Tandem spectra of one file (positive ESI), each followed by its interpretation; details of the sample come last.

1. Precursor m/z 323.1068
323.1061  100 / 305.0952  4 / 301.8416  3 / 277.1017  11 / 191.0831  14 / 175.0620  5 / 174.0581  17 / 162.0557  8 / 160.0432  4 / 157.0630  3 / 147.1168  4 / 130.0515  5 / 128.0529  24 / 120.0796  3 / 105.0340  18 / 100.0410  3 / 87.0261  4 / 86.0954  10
Tentative composition C15H19N2O4S+. Confidence 0.59. Retention time: 3.5 min.
Chance of each structure for C15H18N2O4S [M+H]+: CC1(C)SC(CNC(=O)C(=O)c2ccccc2)NC1C(=O)O (in silico): 6% | CC1(C)SC(C(C=O)NC(=O)c2ccccc2)NC1C(=O)O (in silico): 5% | other: 89%
Peaks: 323.1061: C15H19N2O4S+ (precursor) | 305.0952: C15H17N2O3S+ (H2O lost) | 277.1017: C14H17N2O2S+ (CH2O2 lost) | 174.0581: C7H12NO2S+ (C8H7NO2 lost) | 162.0557: C9H8NO2+ (C6H11NO2S lost) | 160.0432: C6H10NO2S+ (C9H9NO2 lost) | 157.0630: C11H9O+ (C4H10N2O3S lost) | 147.1168: C11H15+ (C4H4N2O4S lost) | 130.0515: C5H8NO3+ (C10H11NOS lost) | 128.0529: C6H10NS+ (C9H9NO4 lost) | 120.0796: C8H10N+ | 105.0340: C7H5O+ | 100.0410: C4H6NO2+ | 87.0261: C4H7S+ | 86.0954: C5H12N+

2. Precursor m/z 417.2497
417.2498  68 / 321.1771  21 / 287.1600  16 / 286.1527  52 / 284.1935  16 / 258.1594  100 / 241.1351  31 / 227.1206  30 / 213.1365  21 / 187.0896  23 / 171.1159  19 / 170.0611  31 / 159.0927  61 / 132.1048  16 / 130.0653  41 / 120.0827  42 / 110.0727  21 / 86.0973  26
Tentative composition C22H33N4O4+. Confidence 0.58. Retention time: 3.5 min.
Chance of each structure for C22H32N4O4 [M+H]+: CC(C)CC(NC(=O)C(NC(=O)C(N)Cc1c[nH]c2ccccc12)C(C)C)C(=O)O: 10% | CCC(C)C(NC(=O)C(Cc1c[nH]c2ccccc12)NC(=O)C(N)C(C)C)C(=O)O: 9% | CC(C)CC(NC(=O)C(Cc1c[nH]c2ccccc12)NC(=O)C(N)C(C)C)C(=O)O: 6% | other: 75%
Peaks: 417.2498: C22H33N4O4+ (precursor) | 286.1527: C16H20N3O2+ (C6H13NO2 lost) | 258.1594: C15H20N3O+ (C7H13NO3 lost) | 241.1351: C15H17N2O+ (C7H16N2O3 lost) | 171.1159: C13H15+ | 170.0611: C11H8NO+ | 159.0927: C10H11N2+ | 130.0653: C9H8N+ | 86.0973: C5H12N+

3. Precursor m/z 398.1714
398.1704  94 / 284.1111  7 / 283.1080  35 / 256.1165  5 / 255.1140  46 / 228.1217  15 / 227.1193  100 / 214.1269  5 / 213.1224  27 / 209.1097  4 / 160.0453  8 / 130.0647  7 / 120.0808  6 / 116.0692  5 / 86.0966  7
Ion C21H24N3O5+, likely [M+H]+ of C21H23N3O5; structure open. Confidence 0.82. Retention time: 3.5 min.
Chance of each structure for C21H23N3O5 [M+H]+: O=C(Cc1c[nH]c2ccccc12)C(=O)N1CCCC1C(=O)N1CCCC1C(=O)O (in silico): 21% | other: 79%
Peaks: 398.1704: C21H24N3O5+ (precursor) | 283.1080: C16H15N2O3+ (C5H9NO2 lost) | 227.1193: C14H15N2O+ (C7H9NO4 lost) | 213.1224: C10H17N2O3+ (C11H7NO2 lost) | 130.0647: C9H8N+ | 120.0808: C8H10N+ | 116.0692: C5H10NO2+ | 86.0966: C5H12N+

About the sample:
Source: Mus musculus
Acquired on: maXis
Health: NASH, obesity, HCC, no IgA, ABX
Extract: ethanol-water (9:1)
Genotype: Iga knockout
Time: 11 months
Treatment: high-fat diet
Antibiotics: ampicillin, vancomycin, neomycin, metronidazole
Strain: C57Bl/6
Method: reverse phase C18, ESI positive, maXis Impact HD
Material: feces
Data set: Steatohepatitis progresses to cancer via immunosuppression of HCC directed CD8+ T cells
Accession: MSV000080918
